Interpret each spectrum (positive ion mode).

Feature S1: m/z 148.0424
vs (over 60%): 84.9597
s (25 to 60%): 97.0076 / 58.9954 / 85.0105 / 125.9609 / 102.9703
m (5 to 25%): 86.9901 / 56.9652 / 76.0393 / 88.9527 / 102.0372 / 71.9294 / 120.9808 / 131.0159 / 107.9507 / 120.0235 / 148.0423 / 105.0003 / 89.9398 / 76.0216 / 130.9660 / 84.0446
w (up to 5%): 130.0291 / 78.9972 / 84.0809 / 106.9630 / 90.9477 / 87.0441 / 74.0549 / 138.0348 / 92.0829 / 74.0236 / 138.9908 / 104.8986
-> Ion formula probably C5H10NO2S+. Some main peaks are unassigned, so the spectrum may be mixed. Elutes at 79 s. CE 40.

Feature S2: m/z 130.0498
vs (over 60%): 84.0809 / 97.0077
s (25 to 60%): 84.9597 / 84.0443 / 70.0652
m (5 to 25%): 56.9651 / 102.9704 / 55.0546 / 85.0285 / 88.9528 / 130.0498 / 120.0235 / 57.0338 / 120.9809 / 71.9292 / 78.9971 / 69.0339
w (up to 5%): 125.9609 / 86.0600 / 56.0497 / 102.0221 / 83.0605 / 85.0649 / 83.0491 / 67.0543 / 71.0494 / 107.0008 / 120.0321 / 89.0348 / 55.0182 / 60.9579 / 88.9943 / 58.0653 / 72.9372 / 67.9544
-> Ion formula probably C5H8NO3+. Possibly formed in the source. Some main peaks are unassigned, so the spectrum may be mixed. The spectrum may be mixed. Elutes at 80 s. CE 40.

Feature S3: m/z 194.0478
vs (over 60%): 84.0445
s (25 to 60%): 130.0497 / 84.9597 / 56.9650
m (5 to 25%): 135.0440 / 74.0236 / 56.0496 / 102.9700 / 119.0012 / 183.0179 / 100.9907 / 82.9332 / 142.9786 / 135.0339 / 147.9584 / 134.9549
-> Ion formula probably C6H12NO4S+. This spectrum alone may not be enough to confirm it. Elutes at 80 s. CE 40.
Annotated peaks: m/z 56.0496 C3H6N+ loss of C3H6O4S | m/z 74.0236 C2H4NO2+ loss of C4H8O2S | m/z 84.0445 C4H6NO+ loss of C2H6O3S | m/z 130.0497 C5H8NO3+ loss of CH4OS

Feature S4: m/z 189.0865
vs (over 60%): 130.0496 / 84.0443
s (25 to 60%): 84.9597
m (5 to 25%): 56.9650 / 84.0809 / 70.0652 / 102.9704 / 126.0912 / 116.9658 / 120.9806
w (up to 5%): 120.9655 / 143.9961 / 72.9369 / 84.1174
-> Tentatively Aceglutamide, CC(=O)NC(CCC(N)=O)C(=O)O (C7H12N2O4, [M+H]+). Likely class: Carboxylic acids and derivatives. Elutes at 81 s. CE 40.
Annotated peaks: m/z 70.0652 C4H8N+ loss of C3H5NO4 | m/z 84.0443 C4H6NO+ loss of C3H7NO3 | m/z 84.0809 C5H10N+ loss of C2H3NO4 | m/z 130.0496 C5H8NO3+ loss of C2H5NO
Possible structures for C7H12N2O4 [M+H]+ (probability): 64% Aceglutamide, CC(=O)NC(CCC(N)=O)C(=O)O | 3% 5-acetamido-2-amino-5-oxopentanoic acid, CC(=O)NC(=O)CCC(N)C(=O)O | 33% something else

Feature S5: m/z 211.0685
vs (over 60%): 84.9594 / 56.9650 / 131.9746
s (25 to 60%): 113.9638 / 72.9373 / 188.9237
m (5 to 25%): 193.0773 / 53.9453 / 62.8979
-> Composition C7H12N2NaO4+; not identified further. Another ion of the same compound would help confirm this. Some main peaks are unassigned, so the spectrum may be mixed. Elutes at 81 s. CE 40.

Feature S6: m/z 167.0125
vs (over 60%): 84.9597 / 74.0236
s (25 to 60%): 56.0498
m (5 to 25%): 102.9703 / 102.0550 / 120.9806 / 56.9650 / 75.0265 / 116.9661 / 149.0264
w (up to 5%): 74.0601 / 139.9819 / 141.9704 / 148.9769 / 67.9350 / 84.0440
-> Reads as calcium adduct ion (CaC5H7N2O2+). A better scan would help confirm this. Elutes at 81 s. CE 40.

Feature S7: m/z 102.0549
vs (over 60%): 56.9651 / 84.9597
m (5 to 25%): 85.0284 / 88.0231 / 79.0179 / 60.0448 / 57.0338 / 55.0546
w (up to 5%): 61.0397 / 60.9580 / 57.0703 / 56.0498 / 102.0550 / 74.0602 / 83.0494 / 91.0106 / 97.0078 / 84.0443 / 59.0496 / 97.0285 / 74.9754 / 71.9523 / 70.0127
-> Composition C4H8NO2+; not identified further. Possibly formed in the source. Some main peaks are unassigned, so the spectrum may be mixed. The spectrum may be mixed. Elutes at 82 s. CE 40.

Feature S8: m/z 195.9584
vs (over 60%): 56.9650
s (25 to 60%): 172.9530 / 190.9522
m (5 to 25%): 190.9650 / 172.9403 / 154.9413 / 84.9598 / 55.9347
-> Reads as inorganic or metal-containing ion. Elutes at 82 s. CE 40.

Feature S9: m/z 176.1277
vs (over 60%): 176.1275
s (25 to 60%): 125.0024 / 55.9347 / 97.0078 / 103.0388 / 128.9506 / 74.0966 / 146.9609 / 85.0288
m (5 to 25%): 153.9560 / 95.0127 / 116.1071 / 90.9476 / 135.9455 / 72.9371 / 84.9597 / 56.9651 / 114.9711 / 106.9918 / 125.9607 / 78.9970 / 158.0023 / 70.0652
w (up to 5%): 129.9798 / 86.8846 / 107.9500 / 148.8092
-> Ion formula probably C8H18NO3+. Elutes at 83 s. CE 40.

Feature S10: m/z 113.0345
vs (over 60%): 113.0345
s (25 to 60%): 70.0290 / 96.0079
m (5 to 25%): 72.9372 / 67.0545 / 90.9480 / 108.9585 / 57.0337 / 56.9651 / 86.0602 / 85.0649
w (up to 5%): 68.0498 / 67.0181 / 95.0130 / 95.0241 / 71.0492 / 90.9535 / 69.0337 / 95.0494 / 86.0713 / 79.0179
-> [M+H]+ of C4H4N2O2, probably Uracil, O=c1cc[nH]c(=O)[nH]1. Elutes at 83 s. CE 40.
Annotated peaks: m/z 57.0337 C3H5O+ loss of CN2O | m/z 70.0290 C3H4NO+ loss of HNCO | m/z 95.0241 C4H3N2O+ loss of H2O | m/z 96.0079 C4H2NO2+ loss of NH3 | m/z 113.0345 precursor
Possible structures for C4H4N2O2 [M+H]+ (probability): 74% Uracil, O=c1cc[nH]c(=O)[nH]1 | 26% something else

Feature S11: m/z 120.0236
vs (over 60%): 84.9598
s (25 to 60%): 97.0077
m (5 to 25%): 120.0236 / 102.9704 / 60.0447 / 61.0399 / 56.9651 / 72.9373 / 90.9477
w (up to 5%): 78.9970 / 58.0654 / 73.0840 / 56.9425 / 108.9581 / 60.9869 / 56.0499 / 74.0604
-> Reads as inorganic or metal-containing ion. Elutes at 84 s. CE 40.

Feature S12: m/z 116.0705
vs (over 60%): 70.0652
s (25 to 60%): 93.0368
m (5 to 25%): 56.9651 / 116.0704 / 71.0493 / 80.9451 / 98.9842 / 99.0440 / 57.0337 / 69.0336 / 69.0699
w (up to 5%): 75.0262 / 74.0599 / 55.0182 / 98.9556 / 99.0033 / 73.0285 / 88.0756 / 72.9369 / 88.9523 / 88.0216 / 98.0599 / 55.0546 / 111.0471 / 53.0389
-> Ion formula probably C5H10NO2+. Elutes at 84 s. CE 40.
Annotated peaks: m/z 57.0337 C3H5O+ loss of C2H5NO | m/z 69.0336 C4H5O+ loss of CH5NO | m/z 70.0652 C4H8N+ loss of CH2O2 | m/z 71.0493 C4H7O+ loss of CH3NO | m/z 99.0440 C5H7O2+ loss of NH3 | m/z 116.0704 precursor

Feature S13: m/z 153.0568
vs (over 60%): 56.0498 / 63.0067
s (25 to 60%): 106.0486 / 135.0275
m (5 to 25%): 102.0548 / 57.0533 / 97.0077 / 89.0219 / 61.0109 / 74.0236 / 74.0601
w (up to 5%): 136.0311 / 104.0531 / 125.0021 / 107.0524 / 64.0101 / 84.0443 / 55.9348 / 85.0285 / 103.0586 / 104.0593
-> No annotation. Elutes at 85 s. CE 40.

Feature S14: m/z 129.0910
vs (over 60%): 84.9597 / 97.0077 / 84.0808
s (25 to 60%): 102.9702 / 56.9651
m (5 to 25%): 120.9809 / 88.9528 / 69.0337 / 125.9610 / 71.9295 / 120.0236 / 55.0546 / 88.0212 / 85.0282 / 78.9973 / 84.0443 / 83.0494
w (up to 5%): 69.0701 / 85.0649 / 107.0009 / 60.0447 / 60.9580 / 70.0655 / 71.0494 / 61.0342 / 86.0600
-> Unknown. The spectrum may be mixed. Elutes at 85 s. CE 40.

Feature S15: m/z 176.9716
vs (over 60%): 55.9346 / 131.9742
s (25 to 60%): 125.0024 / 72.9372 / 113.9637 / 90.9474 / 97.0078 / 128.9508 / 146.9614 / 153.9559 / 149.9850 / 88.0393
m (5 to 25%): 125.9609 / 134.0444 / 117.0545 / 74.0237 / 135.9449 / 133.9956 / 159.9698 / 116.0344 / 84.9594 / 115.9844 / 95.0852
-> Reads as inorganic or metal-containing ion. The spectrum may be mixed. Elutes at 87 s. CE 40.

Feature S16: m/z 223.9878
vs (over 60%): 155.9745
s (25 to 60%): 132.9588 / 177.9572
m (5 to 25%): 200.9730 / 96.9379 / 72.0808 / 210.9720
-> Reads as inorganic or metal-containing ion. Elutes at 88 s. CE 40.

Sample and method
Species: Canis lupus familiaris
MS platform: Thermo Q Exactive Orbitrap
Sample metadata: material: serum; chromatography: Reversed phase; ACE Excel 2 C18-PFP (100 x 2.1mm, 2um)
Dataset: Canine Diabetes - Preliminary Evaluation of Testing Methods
